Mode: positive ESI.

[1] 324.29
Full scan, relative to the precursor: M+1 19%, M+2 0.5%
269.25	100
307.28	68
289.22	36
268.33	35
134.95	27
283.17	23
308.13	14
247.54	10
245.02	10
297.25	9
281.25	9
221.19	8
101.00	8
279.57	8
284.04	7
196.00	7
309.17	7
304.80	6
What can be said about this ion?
Composition C20H38NO2+; not identified further. A better scan would help confirm this. RT 5737 s. Collision energy 35.

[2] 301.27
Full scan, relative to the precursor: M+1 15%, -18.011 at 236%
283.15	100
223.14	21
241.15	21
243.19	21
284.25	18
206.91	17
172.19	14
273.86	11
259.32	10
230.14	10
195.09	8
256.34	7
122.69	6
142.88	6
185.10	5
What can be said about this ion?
Best ion formula, uncertain: C18H37O3+. This ion alone may not settle the call. RT 5738 s. Collision energy 35.

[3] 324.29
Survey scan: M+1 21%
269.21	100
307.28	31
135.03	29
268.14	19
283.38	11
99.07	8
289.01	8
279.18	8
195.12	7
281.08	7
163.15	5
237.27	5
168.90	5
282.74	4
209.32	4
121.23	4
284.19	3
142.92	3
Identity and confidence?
Composition C20H38NO2+; not identified further. A better scan would help confirm this. RT 5738 s. Collision energy 35.

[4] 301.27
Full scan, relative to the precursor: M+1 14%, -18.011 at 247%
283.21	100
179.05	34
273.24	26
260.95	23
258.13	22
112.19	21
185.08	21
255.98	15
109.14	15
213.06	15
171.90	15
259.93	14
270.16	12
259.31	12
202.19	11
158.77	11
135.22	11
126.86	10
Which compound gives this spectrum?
Best ion formula, uncertain: C18H37O3+. This ion alone may not settle the call. RT 5741 s. Collision energy 35.

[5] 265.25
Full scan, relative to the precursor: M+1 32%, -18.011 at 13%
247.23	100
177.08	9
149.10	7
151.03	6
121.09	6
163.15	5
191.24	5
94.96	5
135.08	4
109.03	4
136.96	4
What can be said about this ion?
Best ion formula, uncertain: C18H33O+. This ion alone may not settle the call. RT 5742 s. Collision energy 35.

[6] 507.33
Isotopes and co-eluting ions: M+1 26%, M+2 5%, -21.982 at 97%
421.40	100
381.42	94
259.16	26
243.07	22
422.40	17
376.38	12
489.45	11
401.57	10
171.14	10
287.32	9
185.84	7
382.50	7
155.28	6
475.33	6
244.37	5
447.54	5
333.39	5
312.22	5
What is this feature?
Best ion formula, uncertain: C27H48NaO7+. This spectrum alone may not be enough to confirm it. RT 5743 s. Collision energy 35.

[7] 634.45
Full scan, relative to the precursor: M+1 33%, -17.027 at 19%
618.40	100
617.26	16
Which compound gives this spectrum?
Best ion formula, uncertain: C33H64NO10+. This spectrum alone may not be enough to confirm it. RT 5744 s. Collision energy 35.

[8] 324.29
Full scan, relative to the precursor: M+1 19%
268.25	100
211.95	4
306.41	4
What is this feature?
Best ion formula, uncertain: C20H38NO2+. This ion alone may not settle the call. RT 5748 s. Collision energy 35.

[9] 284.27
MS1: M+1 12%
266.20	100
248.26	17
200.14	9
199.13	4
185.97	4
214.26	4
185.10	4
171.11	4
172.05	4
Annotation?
Best ion formula, uncertain: C18H35O2+. The selected precursor is its M+1 isotope peak. RT 5750 s. Collision energy 35.

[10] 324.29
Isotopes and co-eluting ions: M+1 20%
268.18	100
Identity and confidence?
Best ion formula, uncertain: C20H38NO2+. This ion alone may not settle the call. RT 5752 s. Collision energy 35.

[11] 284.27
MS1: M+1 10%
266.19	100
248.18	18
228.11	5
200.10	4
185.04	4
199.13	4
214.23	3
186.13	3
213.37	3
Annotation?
Best ion formula, uncertain: C18H35O2+. The selected precursor is its M+1 isotope peak. RT 5752 s. Collision energy 35.

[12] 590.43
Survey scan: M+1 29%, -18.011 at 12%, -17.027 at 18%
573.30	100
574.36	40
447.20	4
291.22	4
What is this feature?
Best ion formula, uncertain: C31H60NO9+. This spectrum alone may not be enough to confirm it. RT 5753 s. Collision energy 35.

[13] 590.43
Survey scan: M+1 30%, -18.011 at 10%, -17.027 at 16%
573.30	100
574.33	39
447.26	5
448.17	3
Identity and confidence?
Best ion formula, uncertain: C31H60NO9+. This spectrum alone may not be enough to confirm it. RT 5754 s. Collision energy 35.

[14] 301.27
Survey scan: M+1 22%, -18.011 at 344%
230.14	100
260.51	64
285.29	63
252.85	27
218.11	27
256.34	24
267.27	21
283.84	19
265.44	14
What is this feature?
Best ion formula, uncertain: C18H37O3+. This ion alone may not settle the call. RT 5755 s. Collision energy 35.

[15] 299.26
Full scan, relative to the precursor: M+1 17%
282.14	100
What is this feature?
Best ion formula, uncertain: C18H35O3+. This spectrum alone may not be enough to confirm it. RT 5762 s. Collision energy 35.

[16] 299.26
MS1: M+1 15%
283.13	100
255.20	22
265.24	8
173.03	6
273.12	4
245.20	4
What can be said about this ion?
Best ion formula, uncertain: C18H35O3+. This spectrum alone may not be enough to confirm it. RT 5763 s. Collision energy 35.

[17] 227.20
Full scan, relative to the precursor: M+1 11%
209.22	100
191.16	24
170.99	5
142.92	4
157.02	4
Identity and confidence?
Best ion formula, uncertain: C14H27O2+. This spectrum alone may not be enough to confirm it. RT 5765 s. Collision energy 35.

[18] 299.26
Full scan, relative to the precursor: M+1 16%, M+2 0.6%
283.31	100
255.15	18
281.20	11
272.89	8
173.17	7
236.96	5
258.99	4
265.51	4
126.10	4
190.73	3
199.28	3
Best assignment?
Best ion formula, uncertain: C18H35O3+. This spectrum alone may not be enough to confirm it. RT 5767 s. Collision energy 35.

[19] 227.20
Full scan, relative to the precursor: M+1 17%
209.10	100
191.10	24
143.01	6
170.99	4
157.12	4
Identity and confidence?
Best ion formula, uncertain: C14H27O2+. This spectrum alone may not be enough to confirm it. RT 5767 s. Collision energy 35.

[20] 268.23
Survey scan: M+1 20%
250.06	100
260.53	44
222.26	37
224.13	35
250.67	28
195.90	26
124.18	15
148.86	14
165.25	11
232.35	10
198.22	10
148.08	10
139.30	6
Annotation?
Best ion formula, uncertain: C16H30NO2+. This spectrum alone may not be enough to confirm it. RT 5769 s. Collision energy 35.

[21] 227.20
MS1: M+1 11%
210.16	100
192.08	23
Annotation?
Best ion formula, uncertain: C14H27O2+. This spectrum alone may not be enough to confirm it. RT 5778 s. Collision energy 35.

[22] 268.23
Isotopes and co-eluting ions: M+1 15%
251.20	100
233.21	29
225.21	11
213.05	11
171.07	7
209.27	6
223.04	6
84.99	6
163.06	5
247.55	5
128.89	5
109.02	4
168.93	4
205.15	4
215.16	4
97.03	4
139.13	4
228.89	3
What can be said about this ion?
Best ion formula, uncertain: C16H30NO2+. This spectrum alone may not be enough to confirm it. Confidence 0.55. RT 5783 s. Collision energy 35.

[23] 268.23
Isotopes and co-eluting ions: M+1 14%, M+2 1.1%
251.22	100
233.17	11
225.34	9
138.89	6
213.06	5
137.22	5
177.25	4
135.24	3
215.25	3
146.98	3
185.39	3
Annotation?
Best ion formula, uncertain: C16H30NO2+. This spectrum alone may not be enough to confirm it. RT 5785 s. Collision energy 35.

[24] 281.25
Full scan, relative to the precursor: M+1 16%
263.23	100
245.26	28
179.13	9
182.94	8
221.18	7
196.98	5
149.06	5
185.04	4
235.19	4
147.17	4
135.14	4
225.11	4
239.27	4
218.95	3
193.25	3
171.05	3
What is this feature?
Best ion formula, uncertain: C18H33O2+. This spectrum alone may not be enough to confirm it. RT 5787 s. Collision energy 35.

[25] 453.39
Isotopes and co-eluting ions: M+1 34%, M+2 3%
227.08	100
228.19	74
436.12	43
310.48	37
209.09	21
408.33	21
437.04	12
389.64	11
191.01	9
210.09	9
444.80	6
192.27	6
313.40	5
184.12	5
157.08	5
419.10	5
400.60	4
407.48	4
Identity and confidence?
Best ion formula, uncertain: C28H53O4+. This spectrum alone may not be enough to confirm it. RT 5789 s. Collision energy 35.

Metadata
Listed for the study as a whole: food metagenome, blank sample
MS platform: LTQ-FT (Thermo Fisher Scientific)
Sample metadata: food: Cheese (Parmesan); organism: food metagenome
Data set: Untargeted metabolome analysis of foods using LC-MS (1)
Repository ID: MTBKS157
